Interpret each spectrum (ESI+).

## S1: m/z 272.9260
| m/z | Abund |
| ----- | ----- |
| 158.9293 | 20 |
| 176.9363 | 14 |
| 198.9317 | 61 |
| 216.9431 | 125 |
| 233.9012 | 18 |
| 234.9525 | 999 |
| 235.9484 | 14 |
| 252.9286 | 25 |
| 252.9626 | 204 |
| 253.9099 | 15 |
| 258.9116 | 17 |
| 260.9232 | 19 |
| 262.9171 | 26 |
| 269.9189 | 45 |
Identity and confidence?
Likely inorganic or metal-containing ion. Estimated probability 0.80. Observed at 4.1 min.

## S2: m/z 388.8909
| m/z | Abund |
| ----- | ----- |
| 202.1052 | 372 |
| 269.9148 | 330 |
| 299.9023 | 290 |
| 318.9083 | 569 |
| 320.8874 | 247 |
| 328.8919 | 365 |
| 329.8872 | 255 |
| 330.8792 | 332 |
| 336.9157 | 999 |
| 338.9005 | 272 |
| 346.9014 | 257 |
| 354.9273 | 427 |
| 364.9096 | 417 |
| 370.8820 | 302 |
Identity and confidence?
Likely inorganic or metal-containing ion. Estimated probability 0.80. Observed at 4.2 min.

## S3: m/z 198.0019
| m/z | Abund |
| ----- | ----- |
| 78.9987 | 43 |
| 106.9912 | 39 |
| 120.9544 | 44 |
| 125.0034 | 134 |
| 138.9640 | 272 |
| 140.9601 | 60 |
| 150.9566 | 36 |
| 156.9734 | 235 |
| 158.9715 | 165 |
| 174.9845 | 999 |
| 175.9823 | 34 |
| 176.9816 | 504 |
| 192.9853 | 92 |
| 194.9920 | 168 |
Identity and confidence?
Likely inorganic or metal-containing ion. Estimated probability 0.80. Observed at 4.1 min.

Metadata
Sample origin: Mus musculus
Acquired on: impact
Preparation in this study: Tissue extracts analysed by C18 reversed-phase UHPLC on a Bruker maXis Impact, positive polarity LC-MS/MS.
Treatment: Trichomonas colonization
Method: C18 RP-UHPLC positive maXis Impact
Material: cervix
MassIVE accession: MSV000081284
